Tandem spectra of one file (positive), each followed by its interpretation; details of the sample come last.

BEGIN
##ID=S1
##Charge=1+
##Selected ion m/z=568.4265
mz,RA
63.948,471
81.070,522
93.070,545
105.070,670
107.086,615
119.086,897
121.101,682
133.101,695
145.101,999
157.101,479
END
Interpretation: By mass alone: 145.101 C11H13+, 119.086 C9H11+, 105.070 C8H9+. No formula scored well. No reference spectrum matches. It comes off at 507 s.

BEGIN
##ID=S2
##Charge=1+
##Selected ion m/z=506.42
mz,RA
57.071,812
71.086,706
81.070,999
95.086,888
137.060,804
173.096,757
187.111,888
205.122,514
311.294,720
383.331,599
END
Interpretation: By mass alone: 137.060 C8H9O2+, 95.086 C7H11+, 81.070 C6H9+. No formula scored well. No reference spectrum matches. It comes off at 508 s.

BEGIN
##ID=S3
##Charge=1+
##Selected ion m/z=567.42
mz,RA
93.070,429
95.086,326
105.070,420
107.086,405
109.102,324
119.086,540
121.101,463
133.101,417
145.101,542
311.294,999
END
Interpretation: By mass alone: 145.101 C11H13+, 119.086 C9H11+, 93.070 C7H9+. No formula scored well. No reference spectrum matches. It comes off at 508 s.

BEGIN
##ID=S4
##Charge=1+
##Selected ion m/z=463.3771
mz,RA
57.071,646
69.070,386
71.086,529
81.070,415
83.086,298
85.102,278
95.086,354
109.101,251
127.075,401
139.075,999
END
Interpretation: By mass alone: 127.075 C7H11O2+, 81.070 C6H9+, 71.086 C5H11+. No formula scored well. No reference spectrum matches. It comes off at 509 s.

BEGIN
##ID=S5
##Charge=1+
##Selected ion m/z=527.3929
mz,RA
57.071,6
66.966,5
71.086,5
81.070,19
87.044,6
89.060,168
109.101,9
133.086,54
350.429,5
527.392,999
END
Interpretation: By mass alone: 109.101 C8H13+, 89.060 C4H9O2+, 81.070 C6H9+. Possible markers: 89.060 (polyethylene glycol unit). No formula scored well. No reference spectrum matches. It comes off at 509 s.

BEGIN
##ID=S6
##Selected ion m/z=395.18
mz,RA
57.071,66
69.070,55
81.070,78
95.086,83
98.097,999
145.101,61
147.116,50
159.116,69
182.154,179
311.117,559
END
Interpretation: By mass alone: 98.097 C6H12N+, 95.086 C7H11+, 81.070 C6H9+. No formula scored well. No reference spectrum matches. It comes off at 509 s.

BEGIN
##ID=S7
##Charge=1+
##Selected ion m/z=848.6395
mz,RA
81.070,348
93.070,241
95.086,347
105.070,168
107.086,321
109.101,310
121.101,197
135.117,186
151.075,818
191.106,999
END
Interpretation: By mass alone: 107.086 C8H11+, 95.086 C7H11+, 81.070 C6H9+. No formula scored well. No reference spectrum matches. It comes off at 509 s.

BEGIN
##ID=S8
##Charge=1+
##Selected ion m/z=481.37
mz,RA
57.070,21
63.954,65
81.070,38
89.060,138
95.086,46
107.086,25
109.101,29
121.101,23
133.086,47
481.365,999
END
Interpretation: By mass alone: 95.086 C7H11+, 89.060 C4H9O2+, 81.070 C6H9+. Possible markers: 89.060 (polyethylene glycol unit). No formula scored well. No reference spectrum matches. It comes off at 510 s.

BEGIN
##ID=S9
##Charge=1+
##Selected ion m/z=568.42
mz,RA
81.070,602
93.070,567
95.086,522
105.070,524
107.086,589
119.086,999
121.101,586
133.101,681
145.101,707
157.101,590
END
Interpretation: By mass alone: 145.101 C11H13+, 119.086 C9H11+, 81.070 C6H9+. No formula scored well. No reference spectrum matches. It comes off at 511 s.

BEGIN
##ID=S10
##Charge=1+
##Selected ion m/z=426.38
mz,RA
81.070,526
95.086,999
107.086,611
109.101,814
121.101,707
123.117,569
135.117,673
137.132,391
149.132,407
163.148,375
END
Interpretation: By mass alone: 109.101 C8H13+, 107.086 C8H11+, 95.086 C7H11+. No formula scored well. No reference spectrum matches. It comes off at 511 s.

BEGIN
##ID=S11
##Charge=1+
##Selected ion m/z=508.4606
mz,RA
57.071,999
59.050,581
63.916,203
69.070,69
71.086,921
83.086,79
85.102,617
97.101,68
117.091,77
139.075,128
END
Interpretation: By mass alone: 139.075 C8H11O2+, 85.102 C6H13+, 83.086 C6H11+. No formula scored well. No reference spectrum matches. It comes off at 512 s.

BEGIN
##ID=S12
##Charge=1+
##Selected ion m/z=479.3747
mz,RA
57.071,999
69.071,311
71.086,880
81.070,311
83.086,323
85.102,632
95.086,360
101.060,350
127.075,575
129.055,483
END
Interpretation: By mass alone: 129.055 C6H9O3+, 127.075 C7H11O2+, 85.102 C6H13+. No formula scored well. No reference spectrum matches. It comes off at 512 s.

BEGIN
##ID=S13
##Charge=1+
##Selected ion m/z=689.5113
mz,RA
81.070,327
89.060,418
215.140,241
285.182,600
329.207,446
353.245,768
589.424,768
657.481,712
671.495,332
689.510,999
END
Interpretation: By mass alone: 89.060 C4H9O2+, 81.070 C6H9+. Possible markers: 89.060 (polyethylene glycol unit). No formula scored well. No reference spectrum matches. It comes off at 513 s.

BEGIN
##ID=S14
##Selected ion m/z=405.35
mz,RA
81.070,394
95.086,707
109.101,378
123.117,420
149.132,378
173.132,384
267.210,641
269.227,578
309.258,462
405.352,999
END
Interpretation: By mass alone: 123.117 C9H15+, 95.086 C7H11+, 81.070 C6H9+. No formula scored well. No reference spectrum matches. It comes off at 513 s.

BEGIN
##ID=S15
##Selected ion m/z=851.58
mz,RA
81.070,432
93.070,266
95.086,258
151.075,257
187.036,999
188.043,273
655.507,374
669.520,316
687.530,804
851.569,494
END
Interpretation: By mass alone: 95.086 C7H11+, 93.070 C7H9+, 81.070 C6H9+. No formula scored well. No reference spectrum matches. It comes off at 514 s.

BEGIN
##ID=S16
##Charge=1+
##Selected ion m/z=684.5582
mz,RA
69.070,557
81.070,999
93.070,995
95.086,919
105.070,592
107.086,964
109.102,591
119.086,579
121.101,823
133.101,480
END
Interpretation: By mass alone: 107.086 C8H11+, 93.070 C7H9+, 81.070 C6H9+. No formula scored well. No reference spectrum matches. It comes off at 514 s.

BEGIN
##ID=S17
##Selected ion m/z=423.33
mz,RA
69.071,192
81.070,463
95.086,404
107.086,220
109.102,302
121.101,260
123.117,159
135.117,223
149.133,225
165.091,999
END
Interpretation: By mass alone: 165.091 C10H13O2+, 95.086 C7H11+, 81.070 C6H9+. No formula scored well. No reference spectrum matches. It comes off at 515 s.

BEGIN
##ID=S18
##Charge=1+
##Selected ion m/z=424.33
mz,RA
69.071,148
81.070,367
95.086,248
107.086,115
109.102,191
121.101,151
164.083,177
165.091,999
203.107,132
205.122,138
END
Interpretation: By mass alone: 109.102 C8H13+, 95.086 C7H11+, 81.070 C6H9+. No formula scored well. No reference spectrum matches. It comes off at 515 s.

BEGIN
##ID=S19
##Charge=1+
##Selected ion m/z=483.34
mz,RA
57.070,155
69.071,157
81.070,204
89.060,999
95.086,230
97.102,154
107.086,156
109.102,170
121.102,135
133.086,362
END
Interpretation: By mass alone: 109.102 C8H13+, 95.086 C7H11+, 89.060 C4H9O2+. Possible markers: 89.060 (polyethylene glycol unit). No formula scored well. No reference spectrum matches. It comes off at 517 s.

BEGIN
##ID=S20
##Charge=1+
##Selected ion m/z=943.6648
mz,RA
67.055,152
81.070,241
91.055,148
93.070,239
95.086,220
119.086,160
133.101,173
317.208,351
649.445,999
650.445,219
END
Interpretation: By mass alone: 95.086 C7H11+, 93.070 C7H9+, 81.070 C6H9+. No formula scored well. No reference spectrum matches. It comes off at 517 s.

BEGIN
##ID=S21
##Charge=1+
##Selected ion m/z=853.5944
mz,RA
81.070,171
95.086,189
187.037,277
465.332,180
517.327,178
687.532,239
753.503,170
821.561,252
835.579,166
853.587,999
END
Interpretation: By mass alone: 95.086 C7H11+, 81.070 C6H9+. No formula scored well. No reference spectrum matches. It comes off at 519 s.

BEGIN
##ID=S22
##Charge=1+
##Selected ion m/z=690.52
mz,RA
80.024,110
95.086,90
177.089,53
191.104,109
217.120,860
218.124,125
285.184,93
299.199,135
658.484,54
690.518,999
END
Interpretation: By mass alone: 95.086 C7H11+. No formula scored well. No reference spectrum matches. It comes off at 519 s.

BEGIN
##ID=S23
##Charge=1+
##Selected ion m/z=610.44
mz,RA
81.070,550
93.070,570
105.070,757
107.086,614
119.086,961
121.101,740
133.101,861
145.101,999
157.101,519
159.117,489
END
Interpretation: By mass alone: 145.101 C11H13+, 119.086 C9H11+, 105.070 C8H9+. No formula scored well. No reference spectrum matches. It comes off at 520 s.

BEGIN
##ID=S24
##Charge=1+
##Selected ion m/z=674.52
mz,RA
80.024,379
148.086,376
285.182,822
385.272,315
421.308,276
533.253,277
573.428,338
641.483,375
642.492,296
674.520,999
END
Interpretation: No formula scored well. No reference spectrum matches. It comes off at 520 s.

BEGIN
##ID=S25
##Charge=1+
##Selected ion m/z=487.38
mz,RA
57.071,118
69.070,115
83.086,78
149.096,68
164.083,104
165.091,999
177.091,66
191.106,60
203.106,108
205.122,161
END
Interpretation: By mass alone: 149.096 C10H13O+, 83.086 C6H11+, 69.070 C5H9+. No formula scored well. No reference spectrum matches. It comes off at 520 s.

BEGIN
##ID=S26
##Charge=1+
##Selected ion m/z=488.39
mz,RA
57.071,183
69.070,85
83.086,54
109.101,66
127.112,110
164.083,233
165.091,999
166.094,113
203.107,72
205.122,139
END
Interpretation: By mass alone: 127.112 C8H15O+, 109.101 C8H13+, 83.086 C6H11+. No formula scored well. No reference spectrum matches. It comes off at 520 s.

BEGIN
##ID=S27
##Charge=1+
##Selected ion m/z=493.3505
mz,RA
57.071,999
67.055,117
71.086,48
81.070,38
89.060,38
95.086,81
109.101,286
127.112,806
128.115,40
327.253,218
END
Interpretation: By mass alone: 127.112 C8H15O+, 109.101 C8H13+, 67.055 C5H7+. No formula scored well. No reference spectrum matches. It comes off at 521 s.

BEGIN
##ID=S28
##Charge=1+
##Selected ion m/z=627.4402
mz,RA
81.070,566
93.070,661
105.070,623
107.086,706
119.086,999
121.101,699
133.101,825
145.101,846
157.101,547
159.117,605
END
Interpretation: By mass alone: 145.101 C11H13+, 119.086 C9H11+, 107.086 C8H11+. No formula scored well. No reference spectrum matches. It comes off at 521 s.

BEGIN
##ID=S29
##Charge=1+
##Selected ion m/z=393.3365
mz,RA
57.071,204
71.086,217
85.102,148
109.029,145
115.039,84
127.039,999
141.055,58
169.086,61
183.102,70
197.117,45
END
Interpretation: By mass alone: 127.039 C6H7O3+, 109.029 C6H5O2+, 85.102 C6H13+. No formula scored well. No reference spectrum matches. It comes off at 522 s.

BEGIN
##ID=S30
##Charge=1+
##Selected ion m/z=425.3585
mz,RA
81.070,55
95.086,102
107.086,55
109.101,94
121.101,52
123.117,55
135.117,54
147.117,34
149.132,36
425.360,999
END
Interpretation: By mass alone: 109.101 C8H13+, 107.086 C8H11+, 95.086 C7H11+. No formula scored well. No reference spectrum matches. It comes off at 522 s.

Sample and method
Source: Euphorbiaceae
MS platform: Q-Exactive Plus
Study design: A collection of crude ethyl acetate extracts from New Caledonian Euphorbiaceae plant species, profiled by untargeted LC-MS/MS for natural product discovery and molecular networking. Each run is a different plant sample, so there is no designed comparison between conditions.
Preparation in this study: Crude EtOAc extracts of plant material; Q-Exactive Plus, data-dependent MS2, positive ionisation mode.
Material: plant crude extract
Setting: New Caledonia
Method: Q-Exactive Plus, ddMS2, positive mode
Extract: ethyl acetate
Study: New Caledonian Euphorbiaceae part1
